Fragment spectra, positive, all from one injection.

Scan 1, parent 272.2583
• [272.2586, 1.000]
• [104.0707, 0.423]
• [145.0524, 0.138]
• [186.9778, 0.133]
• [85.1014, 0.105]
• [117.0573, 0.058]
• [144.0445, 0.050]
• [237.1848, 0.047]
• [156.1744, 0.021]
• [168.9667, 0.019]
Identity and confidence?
Small ions: 156.1744 C10H22N+, 104.0707 C4H10NO2+, 85.1014 C6H13+. Formula: undetermined. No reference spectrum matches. tR 9.8 min.

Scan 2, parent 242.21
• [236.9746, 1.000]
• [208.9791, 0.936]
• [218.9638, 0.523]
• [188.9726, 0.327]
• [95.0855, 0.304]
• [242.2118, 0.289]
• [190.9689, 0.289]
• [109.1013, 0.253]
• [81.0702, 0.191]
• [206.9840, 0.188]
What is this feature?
Small ions: 109.1013 C8H13+, 95.0855 C7H11+, 81.0702 C6H9+. Formula: undetermined. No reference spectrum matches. tR 9.8 min.

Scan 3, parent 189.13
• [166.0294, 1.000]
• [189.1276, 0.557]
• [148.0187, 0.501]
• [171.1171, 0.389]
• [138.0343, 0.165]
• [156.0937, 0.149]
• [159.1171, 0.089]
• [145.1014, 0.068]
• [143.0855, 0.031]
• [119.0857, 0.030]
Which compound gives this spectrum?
Formula: undetermined. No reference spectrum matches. tR 9.8 min.

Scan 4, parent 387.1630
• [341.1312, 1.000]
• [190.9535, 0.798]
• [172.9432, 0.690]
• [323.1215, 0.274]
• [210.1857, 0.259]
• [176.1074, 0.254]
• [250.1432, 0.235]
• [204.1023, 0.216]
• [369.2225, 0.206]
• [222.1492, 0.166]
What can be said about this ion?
Formula: undetermined. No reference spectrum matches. tR 9.9 min.

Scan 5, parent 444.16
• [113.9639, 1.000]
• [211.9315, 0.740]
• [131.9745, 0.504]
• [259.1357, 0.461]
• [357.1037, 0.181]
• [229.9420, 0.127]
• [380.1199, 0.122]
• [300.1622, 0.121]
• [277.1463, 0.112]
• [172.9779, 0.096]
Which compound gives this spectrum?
Likely iron adduct ion: FeC18H34N3O4S+. Estimated probability 0.55. tR 9.9 min.

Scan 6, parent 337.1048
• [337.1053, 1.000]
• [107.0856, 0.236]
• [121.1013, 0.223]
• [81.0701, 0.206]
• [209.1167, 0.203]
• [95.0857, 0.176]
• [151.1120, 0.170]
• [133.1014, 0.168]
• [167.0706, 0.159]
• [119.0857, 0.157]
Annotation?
Small ions: 133.1014 C10H13+, 121.1013 C9H13+, 119.0857 C9H11+, 107.0856 C8H11+, 95.0857 C7H11+, 81.0701 C6H9+. Formula: undetermined. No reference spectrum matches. tR 10.0 min.

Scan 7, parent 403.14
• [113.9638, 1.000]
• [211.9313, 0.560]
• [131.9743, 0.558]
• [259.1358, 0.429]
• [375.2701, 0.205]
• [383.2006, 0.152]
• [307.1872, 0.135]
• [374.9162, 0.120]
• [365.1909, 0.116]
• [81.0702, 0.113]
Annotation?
Small ions: 81.0702 C6H9+. Formula: undetermined. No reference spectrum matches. tR 10.0 min.

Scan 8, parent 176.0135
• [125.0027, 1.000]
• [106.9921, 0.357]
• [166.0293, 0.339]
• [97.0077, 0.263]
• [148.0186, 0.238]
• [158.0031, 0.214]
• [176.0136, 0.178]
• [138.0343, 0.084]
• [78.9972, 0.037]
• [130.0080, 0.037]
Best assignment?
Formula: undetermined. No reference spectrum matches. tR 10.0 min.

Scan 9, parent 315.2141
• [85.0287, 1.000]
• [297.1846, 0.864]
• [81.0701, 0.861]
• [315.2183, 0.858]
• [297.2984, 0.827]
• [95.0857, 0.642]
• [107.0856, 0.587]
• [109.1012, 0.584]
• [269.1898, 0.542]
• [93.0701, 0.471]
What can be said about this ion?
Small ions: 109.1012 C8H13+, 107.0856 C8H11+, 95.0857 C7H11+, 93.0701 C7H9+, 85.0287 C4H5O2+, 81.0701 C6H9+. Formula: undetermined. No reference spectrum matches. tR 10.0 min.

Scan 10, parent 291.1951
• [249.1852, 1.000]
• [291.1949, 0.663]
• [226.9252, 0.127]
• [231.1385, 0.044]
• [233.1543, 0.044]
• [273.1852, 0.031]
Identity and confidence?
Formula: undetermined. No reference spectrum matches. tR 10.1 min.

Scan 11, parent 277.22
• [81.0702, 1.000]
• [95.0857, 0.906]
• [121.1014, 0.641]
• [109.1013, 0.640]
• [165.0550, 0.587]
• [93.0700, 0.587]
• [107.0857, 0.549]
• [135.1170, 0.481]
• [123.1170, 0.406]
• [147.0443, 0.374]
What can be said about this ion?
Formula: undetermined. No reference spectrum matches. tR 10.1 min.

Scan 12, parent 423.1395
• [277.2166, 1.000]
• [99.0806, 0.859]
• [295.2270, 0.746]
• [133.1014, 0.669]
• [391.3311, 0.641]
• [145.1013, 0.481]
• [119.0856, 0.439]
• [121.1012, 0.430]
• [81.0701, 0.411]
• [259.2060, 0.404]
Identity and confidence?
Small ions: 145.1013 C11H13+, 133.1014 C10H13+, 121.1012 C9H13+, 119.0856 C9H11+, 81.0701 C6H9+. Formula: undetermined. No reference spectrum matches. tR 10.2 min.

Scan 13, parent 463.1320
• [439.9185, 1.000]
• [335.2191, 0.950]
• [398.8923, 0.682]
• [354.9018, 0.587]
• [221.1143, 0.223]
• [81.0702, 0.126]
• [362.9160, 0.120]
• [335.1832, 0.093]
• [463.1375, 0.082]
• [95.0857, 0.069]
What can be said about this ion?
Small ions: 95.0857 C7H11+, 81.0702 C6H9+. Formula: undetermined. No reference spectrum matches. tR 10.2 min.

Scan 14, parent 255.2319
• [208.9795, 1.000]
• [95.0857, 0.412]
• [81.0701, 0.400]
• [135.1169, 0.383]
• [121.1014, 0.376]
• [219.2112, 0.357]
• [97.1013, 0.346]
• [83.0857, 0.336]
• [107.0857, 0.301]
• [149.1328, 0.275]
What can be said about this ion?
Small ions: 97.1013 C7H13+, 95.0857 C7H11+, 83.0857 C6H11+, 81.0701 C6H9+. Formula: undetermined. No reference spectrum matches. tR 10.2 min.

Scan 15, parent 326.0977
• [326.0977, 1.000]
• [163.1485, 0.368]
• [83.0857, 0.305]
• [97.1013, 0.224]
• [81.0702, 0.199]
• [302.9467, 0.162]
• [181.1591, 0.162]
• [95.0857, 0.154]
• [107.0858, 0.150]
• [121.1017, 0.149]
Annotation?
Small ions: 121.1017 C9H13+, 107.0858 C8H11+, 97.1013 C7H13+, 95.0857 C7H11+, 83.0857 C6H11+, 81.0702 C6H9+. Formula: undetermined. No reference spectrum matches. tR 10.2 min.

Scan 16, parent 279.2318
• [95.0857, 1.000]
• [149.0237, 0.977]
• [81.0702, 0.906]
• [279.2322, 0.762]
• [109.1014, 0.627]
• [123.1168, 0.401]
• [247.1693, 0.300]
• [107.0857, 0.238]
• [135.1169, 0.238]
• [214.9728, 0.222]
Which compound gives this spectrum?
Small ions: 135.1169 C10H15+, 123.1168 C9H15+, 109.1014 C8H13+, 107.0857 C8H11+, 95.0857 C7H11+, 81.0702 C6H9+. Formula: undetermined. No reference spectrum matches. tR 10.2 min.

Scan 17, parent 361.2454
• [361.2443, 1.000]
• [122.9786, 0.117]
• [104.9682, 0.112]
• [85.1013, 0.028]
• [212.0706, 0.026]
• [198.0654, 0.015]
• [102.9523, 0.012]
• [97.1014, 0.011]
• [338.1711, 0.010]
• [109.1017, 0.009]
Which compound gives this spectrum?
Small ions: 109.1017 C8H13+, 97.1014 C7H13+, 85.1013 C6H13+. Formula: undetermined. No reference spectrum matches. tR 10.2 min.

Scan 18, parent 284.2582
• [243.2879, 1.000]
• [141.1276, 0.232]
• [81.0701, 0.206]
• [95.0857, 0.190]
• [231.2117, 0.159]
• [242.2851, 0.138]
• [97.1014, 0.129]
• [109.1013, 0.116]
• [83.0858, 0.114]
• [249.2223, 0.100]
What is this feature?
Small ions: 109.1013 C8H13+, 97.1014 C7H13+, 95.0857 C7H11+, 83.0858 C6H11+, 81.0701 C6H9+. Formula: undetermined. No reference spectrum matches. tR 10.3 min.

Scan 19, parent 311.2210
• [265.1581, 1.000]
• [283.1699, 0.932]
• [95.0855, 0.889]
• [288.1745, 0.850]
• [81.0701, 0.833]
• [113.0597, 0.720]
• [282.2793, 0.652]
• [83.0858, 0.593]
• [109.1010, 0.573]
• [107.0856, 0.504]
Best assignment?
Small ions: 109.1010 C8H13+, 107.0856 C8H11+, 95.0855 C7H11+, 83.0858 C6H11+, 81.0701 C6H9+. Formula: undetermined. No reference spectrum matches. tR 10.3 min.

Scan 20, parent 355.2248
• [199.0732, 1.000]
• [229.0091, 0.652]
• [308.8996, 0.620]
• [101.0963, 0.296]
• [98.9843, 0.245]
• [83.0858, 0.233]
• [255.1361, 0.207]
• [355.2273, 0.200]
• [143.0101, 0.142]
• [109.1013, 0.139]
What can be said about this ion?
Small ions: 109.1013 C8H13+, 83.0858 C6H11+. Formula: undetermined. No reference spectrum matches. tR 10.4 min.

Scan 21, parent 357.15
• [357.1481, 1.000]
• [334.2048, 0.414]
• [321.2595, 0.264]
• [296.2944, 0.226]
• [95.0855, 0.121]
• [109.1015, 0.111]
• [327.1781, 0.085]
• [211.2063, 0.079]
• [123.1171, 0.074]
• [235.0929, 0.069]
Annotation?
Small ions: 123.1171 C9H15+, 109.1015 C8H13+, 95.0855 C7H11+. Formula: undetermined. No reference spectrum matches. tR 10.4 min.

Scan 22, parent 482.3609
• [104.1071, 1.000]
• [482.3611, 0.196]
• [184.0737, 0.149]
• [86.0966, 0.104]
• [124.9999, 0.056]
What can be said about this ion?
Small ions: 104.1071 C5H14NO+, 86.0966 C5H12N+. Formula: undetermined. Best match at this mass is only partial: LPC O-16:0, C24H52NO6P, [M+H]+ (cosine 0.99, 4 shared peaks). tR 10.4 min.

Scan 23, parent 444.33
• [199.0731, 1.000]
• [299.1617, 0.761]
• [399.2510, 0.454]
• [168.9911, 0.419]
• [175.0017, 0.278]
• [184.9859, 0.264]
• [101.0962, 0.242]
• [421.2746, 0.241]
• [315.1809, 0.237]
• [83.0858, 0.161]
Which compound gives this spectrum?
Small ions: 83.0858 C6H11+. Formula: undetermined. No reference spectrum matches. tR 10.4 min.

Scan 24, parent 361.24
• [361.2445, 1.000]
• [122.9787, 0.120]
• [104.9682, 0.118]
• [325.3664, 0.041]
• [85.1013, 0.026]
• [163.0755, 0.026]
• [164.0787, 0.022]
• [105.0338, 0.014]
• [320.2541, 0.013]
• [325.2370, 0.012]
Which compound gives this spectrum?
Small ions: 85.1013 C6H13+. Formula: undetermined. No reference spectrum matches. tR 10.5 min.

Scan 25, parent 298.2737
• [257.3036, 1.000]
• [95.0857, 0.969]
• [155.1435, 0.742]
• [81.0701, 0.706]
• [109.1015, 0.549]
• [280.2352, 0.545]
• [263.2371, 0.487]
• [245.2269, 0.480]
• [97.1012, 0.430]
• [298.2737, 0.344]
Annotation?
Small ions: 155.1435 C10H19O+, 109.1015 C8H13+, 97.1012 C7H13+, 95.0857 C7H11+, 81.0701 C6H9+. Formula: undetermined. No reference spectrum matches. tR 10.5 min.

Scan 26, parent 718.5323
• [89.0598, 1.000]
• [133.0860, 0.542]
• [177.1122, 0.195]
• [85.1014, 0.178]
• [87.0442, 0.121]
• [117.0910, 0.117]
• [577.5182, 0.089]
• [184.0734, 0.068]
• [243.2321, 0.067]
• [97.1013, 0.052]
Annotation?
Small ions: 97.1013 C7H13+, 89.0598 C4H9O2+, 87.0442 C4H7O2+, 85.1014 C6H13+. Formula: undetermined. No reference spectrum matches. tR 10.5 min.

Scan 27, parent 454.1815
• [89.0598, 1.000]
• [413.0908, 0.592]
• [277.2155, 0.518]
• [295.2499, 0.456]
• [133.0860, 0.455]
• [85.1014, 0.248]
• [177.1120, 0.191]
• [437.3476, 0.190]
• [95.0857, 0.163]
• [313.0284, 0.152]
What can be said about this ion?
Small ions: 95.0857 C7H11+, 89.0598 C4H9O2+, 85.1014 C6H13+. Formula: undetermined. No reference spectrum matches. tR 10.5 min.

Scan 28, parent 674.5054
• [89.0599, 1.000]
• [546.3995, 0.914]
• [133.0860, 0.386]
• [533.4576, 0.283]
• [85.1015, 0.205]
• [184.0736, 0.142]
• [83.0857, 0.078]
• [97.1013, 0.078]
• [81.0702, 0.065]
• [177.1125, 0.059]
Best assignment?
Small ions: 97.1013 C7H13+, 89.0599 C4H9O2+, 85.1015 C6H13+, 83.0857 C6H11+, 81.0702 C6H9+. Formula: undetermined. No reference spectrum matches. tR 10.6 min.

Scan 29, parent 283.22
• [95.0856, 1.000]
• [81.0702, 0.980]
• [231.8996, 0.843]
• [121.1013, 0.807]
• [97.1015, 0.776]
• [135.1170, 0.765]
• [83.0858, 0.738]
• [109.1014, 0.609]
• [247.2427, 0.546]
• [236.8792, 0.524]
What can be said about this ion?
Small ions: 135.1170 C10H15+, 121.1013 C9H13+, 109.1014 C8H13+, 97.1015 C7H13+, 95.0856 C7H11+, 83.0858 C6H11+, 81.0702 C6H9+. Formula: undetermined. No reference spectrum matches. tR 10.7 min.

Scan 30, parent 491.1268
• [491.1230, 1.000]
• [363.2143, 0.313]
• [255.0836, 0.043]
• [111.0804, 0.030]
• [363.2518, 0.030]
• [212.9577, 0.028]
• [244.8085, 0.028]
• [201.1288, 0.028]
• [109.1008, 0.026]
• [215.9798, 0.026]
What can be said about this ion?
Small ions: 109.1008 C8H13+. Formula: undetermined. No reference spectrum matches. tR 10.7 min.

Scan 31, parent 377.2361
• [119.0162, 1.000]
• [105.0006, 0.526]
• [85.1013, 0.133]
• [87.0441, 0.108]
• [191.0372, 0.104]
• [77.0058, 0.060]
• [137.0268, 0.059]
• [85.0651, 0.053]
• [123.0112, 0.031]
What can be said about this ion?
Small ions: 87.0441 C4H7O2+, 85.1013 C6H13+, 85.0651 C5H9O+. Formula: undetermined. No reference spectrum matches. tR 10.8 min.

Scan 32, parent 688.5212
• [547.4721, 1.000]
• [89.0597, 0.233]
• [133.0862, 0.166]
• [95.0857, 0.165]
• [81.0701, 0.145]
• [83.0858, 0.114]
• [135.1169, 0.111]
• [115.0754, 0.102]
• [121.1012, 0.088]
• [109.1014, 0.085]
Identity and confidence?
Small ions: 135.1169 C10H15+, 133.0862 C6H13O3+, 121.1012 C9H13+, 109.1014 C8H13+, 95.0857 C7H11+, 89.0597 C4H9O2+, 83.0858 C6H11+, 81.0701 C6H9+. Formula: undetermined. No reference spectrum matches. tR 10.8 min.

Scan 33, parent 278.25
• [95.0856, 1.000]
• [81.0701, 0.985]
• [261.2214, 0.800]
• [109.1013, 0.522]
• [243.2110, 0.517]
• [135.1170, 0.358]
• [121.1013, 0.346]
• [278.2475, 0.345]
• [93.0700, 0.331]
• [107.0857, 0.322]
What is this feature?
Small ions: 135.1170 C10H15+, 81.0701 C6H9+. Formula: undetermined. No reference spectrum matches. tR 11.0 min.

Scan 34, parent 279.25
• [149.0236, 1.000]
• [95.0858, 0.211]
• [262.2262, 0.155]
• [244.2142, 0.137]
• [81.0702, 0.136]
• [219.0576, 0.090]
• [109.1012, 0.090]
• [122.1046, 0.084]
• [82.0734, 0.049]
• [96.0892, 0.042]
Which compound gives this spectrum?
Best ion formula, uncertain: C18H32NO+. What was isolated is the M+1 isotope of that ion. tR 11.0 min.

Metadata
Species named by the depositors: Pseudonitzschia
Instrument: Q-Exactive
This injection: material: coastal seawater dissolved organic matter; setting: coastal seawater site; extract: unfiltered
Dataset: Pseudonitzschia Metabolomes
Keywords: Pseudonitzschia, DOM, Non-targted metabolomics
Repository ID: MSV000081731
